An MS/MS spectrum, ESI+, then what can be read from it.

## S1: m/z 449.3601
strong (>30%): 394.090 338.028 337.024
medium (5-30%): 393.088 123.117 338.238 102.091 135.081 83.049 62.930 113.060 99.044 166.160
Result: The ion is C26H50NaO4+. This ion alone may not settle the call. Much of the strong signal is not assigned to this ion. Elutes at 10.2 min.

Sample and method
Organism: Homo sapiens
Acquired on: Orbitrap Eclipse
Material: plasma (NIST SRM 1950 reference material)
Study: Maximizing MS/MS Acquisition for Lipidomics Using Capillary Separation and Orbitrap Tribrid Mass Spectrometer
Tags: lipidomics, nanoLC, tribrid instrument
